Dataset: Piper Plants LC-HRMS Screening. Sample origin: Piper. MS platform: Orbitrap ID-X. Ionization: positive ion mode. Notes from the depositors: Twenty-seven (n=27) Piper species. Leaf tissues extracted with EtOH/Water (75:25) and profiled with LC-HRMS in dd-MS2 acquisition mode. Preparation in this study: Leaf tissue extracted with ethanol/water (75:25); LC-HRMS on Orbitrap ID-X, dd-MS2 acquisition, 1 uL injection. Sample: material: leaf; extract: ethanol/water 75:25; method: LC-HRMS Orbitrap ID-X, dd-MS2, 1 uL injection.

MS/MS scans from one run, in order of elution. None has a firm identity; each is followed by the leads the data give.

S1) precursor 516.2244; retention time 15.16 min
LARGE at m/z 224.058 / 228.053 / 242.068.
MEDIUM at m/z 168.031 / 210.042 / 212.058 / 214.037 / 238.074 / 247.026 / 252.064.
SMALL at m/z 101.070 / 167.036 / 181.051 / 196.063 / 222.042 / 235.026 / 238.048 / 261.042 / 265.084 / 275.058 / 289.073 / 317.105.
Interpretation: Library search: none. Tentative formulas, best first: C28H30N5O5+ (score 0.09, explains 100%). By mass alone: 101.070 C4H9N2O+.

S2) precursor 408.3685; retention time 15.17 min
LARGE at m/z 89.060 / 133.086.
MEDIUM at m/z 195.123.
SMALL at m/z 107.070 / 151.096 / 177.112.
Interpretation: [M+NH4]+ of C22H46O5; a weak lead is 2-[2-[2-(2-tetradecoxyethoxy)ethoxy]ethoxy]ethanol, CCCCCCCCCCCCCCOCCOCCOCCOCCO or something close to it. Class: Organooxygen compounds. Confidence 0.65.
Assigned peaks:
- m/z 151.096 C6H15O4+
- m/z 195.123 C8H19O5+
Possible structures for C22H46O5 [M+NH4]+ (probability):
- 2-[2-[2-(2-tetradecoxyethoxy)ethoxy]ethoxy]ethanol, CCCCCCCCCCCCCCOCCOCCOCCOCCO, p=65%
- something else, p=35%

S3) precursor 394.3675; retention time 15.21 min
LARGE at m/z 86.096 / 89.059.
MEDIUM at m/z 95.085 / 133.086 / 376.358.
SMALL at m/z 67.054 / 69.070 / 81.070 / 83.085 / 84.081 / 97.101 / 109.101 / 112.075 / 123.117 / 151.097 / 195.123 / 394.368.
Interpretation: Likely formula C25H47NO2 ([M+H]+, ion C25H48NO2+). Confidence 0.87.
Assigned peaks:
- m/z 67.054 C5H7+
- m/z 69.070 C5H9+
- m/z 81.070 C6H9+
- m/z 83.085 C6H11+
- m/z 86.096 C5H12N+
- m/z 95.085 C7H11+
- m/z 97.101 C7H13+
- m/z 109.101 C8H13+
- m/z 394.368 C25H48NO2+ precursor

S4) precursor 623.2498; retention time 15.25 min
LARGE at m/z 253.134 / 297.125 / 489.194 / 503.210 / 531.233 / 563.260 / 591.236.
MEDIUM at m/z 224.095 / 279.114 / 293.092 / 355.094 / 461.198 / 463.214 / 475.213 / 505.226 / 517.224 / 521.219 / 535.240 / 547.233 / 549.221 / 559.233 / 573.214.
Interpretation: Ion formula probably C35H35N4O7+. Confidence 0.73.
Assigned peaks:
- m/z 253.134 C16H17N2O+
- m/z 293.092 C17H13N2O3+
- m/z 297.125 C20H15N3+•
- m/z 355.094 C21H13N3O3+•
- m/z 463.214 C31H29NO3+•
- m/z 475.213 C30H27N4O2+
- m/z 489.194 C32H27NO4+•
- m/z 547.233 C33H31N4O4+ (loss of C2H4O3)
- m/z 559.233 C34H31N4O4+ (loss of CH2O2 + H2O)

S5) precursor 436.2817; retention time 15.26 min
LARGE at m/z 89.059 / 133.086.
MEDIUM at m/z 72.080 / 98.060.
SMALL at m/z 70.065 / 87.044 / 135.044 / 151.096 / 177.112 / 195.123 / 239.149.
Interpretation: [M+Na]+ of C26H39NO3; a weak lead is O=C(CCCCCCCCCCCCC=Cc1ccc2c(c1)OCO2)N1CCCC1 or something close to it. Class: Benzodioxoles. This ion alone may not settle the call. Confidence 0.52.
Assigned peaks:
- m/z 70.065 C4H8N+
- m/z 72.080 C4H10N+
- m/z 98.060 C5H8NO+
- m/z 135.044 C8H7O2+

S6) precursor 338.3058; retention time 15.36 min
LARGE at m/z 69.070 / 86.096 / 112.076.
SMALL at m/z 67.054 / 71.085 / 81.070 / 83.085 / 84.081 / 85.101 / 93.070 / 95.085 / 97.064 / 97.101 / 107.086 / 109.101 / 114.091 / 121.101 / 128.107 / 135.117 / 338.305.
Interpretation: Tentatively the lipid FA 16:1;O amide of piperidine (C21H39NO2, [M+H]+). Confidence 0.56.
Assigned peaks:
- m/z 69.070 C5H9+
- m/z 81.070 C6H9+
- m/z 83.085 C6H11+
- m/z 84.081 C5H10N+
- m/z 86.096 C5H12N+
- m/z 95.085 C7H11+
- m/z 112.076 C6H10NO+
- m/z 338.305 C21H40NO2+ precursor

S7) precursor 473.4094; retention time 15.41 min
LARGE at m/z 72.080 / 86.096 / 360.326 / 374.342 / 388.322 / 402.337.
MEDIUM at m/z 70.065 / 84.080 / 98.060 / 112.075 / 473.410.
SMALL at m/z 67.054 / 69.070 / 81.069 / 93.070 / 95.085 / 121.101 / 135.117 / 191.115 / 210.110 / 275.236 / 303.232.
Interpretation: Ion formula probably C30H53N2O2+. Confidence 0.72.
Assigned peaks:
- m/z 67.054 C5H7+
- m/z 69.070 C5H9+
- m/z 70.065 C4H8N+
- m/z 72.080 C4H10N+
- m/z 81.069 C6H9+
- m/z 84.080 C5H10N+
- m/z 86.096 C5H12N+
- m/z 95.085 C7H11+
- m/z 98.060 C5H8NO+
- m/z 112.075 C6H10NO+
- m/z 121.101 C9H13+
- m/z 275.236 C19H31O+
- m/z 303.232 C20H31O2+
- m/z 360.326 C24H42NO+
- m/z 374.342 C25H44NO+ (loss of C5H9NO)
- m/z 388.322 C25H42NO2+ (loss of C5H11N)
- m/z 402.337 C26H44NO2+ (loss of C4H9N)
- m/z 473.410 C30H53N2O2+ precursor

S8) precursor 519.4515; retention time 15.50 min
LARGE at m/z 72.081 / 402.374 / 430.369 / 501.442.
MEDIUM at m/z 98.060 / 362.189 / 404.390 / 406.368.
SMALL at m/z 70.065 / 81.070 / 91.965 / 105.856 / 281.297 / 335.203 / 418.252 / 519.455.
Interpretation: Ion formula probably C32H59N2O3+. Confidence 0.79.
Assigned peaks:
- m/z 70.065 C4H8N+
- m/z 72.081 C4H10N+
- m/z 81.070 C6H9+
- m/z 98.060 C5H8NO+
- m/z 406.368 C26H48NO2+
- m/z 430.369 C28H48NO2+ (loss of C4H11NO)
- m/z 501.442 C32H57N2O2+ (loss of H2O)
- m/z 519.455 C32H59N2O3+ precursor

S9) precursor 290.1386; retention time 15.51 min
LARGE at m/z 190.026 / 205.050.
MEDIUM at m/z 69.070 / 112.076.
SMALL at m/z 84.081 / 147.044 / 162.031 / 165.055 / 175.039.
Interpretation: [M+H]+ of C16H19NO4; a weak lead is COc1cc2c(cc1C=CC(=O)N1CCCCC1)OCO2 or something close to it. Confidence 0.52.
Assigned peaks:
- m/z 69.070 C5H9+
- m/z 84.081 C5H10N+
- m/z 112.076 C6H10NO+
- m/z 147.044 C9H7O2+
- m/z 175.039 C10H7O3+
- m/z 190.026 C10H6O4+•
- m/z 205.050 C11H9O4+ (loss of C5H11N)
Possible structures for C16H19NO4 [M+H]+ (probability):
- COc1cc2c(cc1C=CC(=O)N1CCCCC1)OCO2, p=40%
- COc1cc(C=CC(=O)N2CCCCC2)cc2c1OCO2, p=4%
- something else, p=56%

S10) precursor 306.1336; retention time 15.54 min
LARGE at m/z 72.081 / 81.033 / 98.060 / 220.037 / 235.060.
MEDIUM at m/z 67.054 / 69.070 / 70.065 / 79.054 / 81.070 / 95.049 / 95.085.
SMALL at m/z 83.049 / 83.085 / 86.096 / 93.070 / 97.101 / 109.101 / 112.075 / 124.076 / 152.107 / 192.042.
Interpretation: [M+H]+ of C16H19NO5; a weak lead is COc1c(C=CC(=O)N2CCCC2)cc2c(c1OC)OCO2 or something close to it. Confidence 0.51.
Assigned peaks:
- m/z 67.054 C5H7+
- m/z 69.070 C5H9+
- m/z 70.065 C4H8N+
- m/z 72.081 C4H10N+
- m/z 79.054 C6H7+
- m/z 81.033 C5H5O+
- m/z 81.070 C6H9+
- m/z 83.049 C5H7O+
- m/z 83.085 C6H11+
- m/z 86.096 C5H12N+
- m/z 93.070 C7H9+
- m/z 95.049 C6H7O+
- m/z 95.085 C7H11+
- m/z 97.101 C7H13+
- m/z 98.060 C5H8NO+
- m/z 109.101 C8H13+
- m/z 112.075 C6H10NO+
- m/z 124.076 C7H10NO+
- m/z 152.107 C9H14NO+
- m/z 220.037 C11H8O5+•
- m/z 235.060 C12H11O5+ (loss of C4H9N)
Possible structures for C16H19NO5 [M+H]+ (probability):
- COc1c(C=CC(=O)N2CCCC2)cc2c(c1OC)OCO2, p=8%
- COc1cc(C=CC(=O)N2CCCC2)c(OC)c2c1OCO2, p=8%
- something else, p=84%

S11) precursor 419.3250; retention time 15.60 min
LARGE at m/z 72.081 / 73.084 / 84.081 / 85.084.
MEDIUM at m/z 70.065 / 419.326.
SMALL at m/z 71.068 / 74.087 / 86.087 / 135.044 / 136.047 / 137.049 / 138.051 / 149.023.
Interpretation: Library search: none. No confident formula. By mass alone: 84.081 C5H10N+, 72.081 C4H10N+, 70.065 C4H8N+. Commonly read as 84.081 (lysine or pipecolate immonium), though other structures fit.

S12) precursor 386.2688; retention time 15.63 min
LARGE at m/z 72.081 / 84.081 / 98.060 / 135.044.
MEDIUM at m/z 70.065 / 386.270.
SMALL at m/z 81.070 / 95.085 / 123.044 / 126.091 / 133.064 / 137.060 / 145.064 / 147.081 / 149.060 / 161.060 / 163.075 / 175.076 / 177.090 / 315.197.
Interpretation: [M+H]+ of C24H35NO3; a weak lead is O=C(CCCCCCCCCCC=Cc1ccc2c(c1)OCO2)N1CCCC1 or something close to it. Confidence 0.52.
Assigned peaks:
- m/z 70.065 C4H8N+
- m/z 72.081 C4H10N+
- m/z 84.081 C5H10N+
- m/z 98.060 C5H8NO+
- m/z 135.044 C8H7O2+
- m/z 137.060 C8H9O2+
- m/z 163.075 C10H11O2+
- m/z 386.270 C24H36NO3+ precursor
Possible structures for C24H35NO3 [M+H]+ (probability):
- O=C(CCCCCCCCCCC=Cc1ccc2c(c1)OCO2)N1CCCC1, p=32%
- something else, p=68%

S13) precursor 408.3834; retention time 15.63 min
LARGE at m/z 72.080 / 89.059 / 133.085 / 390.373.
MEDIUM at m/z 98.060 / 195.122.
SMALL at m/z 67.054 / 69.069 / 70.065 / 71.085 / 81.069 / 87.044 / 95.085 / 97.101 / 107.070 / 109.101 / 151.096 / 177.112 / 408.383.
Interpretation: Ion formula probably C26H50NO2+. Confidence 0.84.
Assigned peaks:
- m/z 72.080 C4H10N+
- m/z 98.060 C5H8NO+
- m/z 390.373 C26H48NO+ (loss of H2O)
- m/z 408.383 C26H50NO2+ precursor

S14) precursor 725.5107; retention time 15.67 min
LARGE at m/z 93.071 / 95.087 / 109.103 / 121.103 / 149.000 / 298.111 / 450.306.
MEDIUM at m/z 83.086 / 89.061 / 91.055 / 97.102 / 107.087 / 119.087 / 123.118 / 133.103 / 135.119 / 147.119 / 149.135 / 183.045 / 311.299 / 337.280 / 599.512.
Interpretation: Ion formula probably C41H74O8P+.

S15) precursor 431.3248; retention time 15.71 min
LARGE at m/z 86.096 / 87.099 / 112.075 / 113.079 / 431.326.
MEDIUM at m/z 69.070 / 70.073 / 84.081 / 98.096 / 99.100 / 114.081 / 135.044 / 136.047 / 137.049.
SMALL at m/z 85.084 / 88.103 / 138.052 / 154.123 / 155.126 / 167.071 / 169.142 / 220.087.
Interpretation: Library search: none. No confident formula. By mass alone: 112.075 C6H10NO+, 98.096 C6H12N+, 86.096 C5H12N+, 84.081 C5H10N+, 69.070 C5H9+. Commonly read as 86.096 (leucine or isoleucine immonium), 84.081 (lysine or pipecolate immonium), though other structures fit.

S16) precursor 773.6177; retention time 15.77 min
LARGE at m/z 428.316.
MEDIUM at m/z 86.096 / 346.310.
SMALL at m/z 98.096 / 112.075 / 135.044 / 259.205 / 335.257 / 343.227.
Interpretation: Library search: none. No confident formula. By mass alone: 98.096 C6H12N+, 86.096 C5H12N+.

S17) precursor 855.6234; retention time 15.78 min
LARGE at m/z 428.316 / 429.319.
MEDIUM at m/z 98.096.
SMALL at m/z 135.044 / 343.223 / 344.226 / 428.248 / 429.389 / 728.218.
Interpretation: Likely formula C27H41NO3 ([2M+H]+, ion C54H83N2O6+). This ion alone may not settle the call. Confidence 0.72.
Assigned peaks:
- m/z 98.096 C6H12N+
- m/z 135.044 C8H7O2+
- m/z 428.316 C27H42NO3+
- m/z 429.319 C24H45O6+

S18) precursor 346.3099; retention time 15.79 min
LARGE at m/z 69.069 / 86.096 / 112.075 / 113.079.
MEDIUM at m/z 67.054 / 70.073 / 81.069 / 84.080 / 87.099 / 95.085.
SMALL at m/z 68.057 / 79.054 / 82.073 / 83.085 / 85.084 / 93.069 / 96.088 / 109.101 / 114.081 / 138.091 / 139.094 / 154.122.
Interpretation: Likely formula C23H39NO ([M+H]+, ion C23H40NO+). Confidence 0.93.
Assigned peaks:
- m/z 67.054 C5H7+
- m/z 69.069 C5H9+
- m/z 81.069 C6H9+
- m/z 83.085 C6H11+
- m/z 84.080 C5H10N+
- m/z 86.096 C5H12N+
- m/z 93.069 C7H9+
- m/z 95.085 C7H11+
- m/z 109.101 C8H13+
- m/z 112.075 C6H10NO+
- m/z 138.091 C8H12NO+
- m/z 154.122 C9H16NO+

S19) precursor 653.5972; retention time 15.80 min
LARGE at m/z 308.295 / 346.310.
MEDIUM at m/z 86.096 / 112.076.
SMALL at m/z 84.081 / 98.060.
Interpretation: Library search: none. Tentative formulas, best first: C43H77N2O2+ (score 0.86, explains 100%). Under C43H77N2O2+: peaks explained: 346.310 C23H40NO+, 308.295 C20H38NO+, 112.076 C6H10NO+, 98.060 C5H8NO+, 86.096 C5H12N+.

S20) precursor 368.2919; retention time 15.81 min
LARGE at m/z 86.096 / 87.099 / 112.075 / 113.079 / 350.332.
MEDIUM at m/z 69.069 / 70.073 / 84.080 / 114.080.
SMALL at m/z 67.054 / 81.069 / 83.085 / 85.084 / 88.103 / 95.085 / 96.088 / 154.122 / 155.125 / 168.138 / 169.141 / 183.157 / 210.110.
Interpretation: Tentatively the lipid FA 18:3 amide of piperidine (C23H39NO, [M+Na]+). This ion alone may not settle the call. Confidence 0.85.
Assigned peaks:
- m/z 69.069 C5H9+
- m/z 81.069 C6H9+
- m/z 84.080 C5H10N+
- m/z 86.096 C5H12N+
- m/z 95.085 C7H11+
- m/z 112.075 C6H10NO+
- m/z 154.122 C9H16NO+
- m/z 168.138 C10H18NO+

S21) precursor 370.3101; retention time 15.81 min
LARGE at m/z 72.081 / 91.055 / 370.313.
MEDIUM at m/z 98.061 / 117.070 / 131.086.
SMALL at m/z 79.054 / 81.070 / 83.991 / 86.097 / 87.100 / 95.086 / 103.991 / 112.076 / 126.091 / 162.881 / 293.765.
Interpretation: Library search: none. Tentative formulas, best first: C25H40NO+ (score 0.79, explains 57%). The first would be C25H39NO as [M+H]+. Under C25H40NO+: peaks explained: 131.086 C10H11+, 126.091 C7H12NO+, 117.070 C9H9+, 112.076 C6H10NO+, 98.061 C5H8NO+, 95.086 C7H11+, 91.055 C7H7+, 86.097 C5H12N+, 81.070 C6H9+, 79.054 C6H7+, 72.081 C4H10N+.

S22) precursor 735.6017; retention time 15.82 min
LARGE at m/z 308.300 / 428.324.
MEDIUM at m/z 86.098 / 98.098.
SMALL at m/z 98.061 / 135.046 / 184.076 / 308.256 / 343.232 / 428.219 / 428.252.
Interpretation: Ion formula probably C40H84N2O7P+.
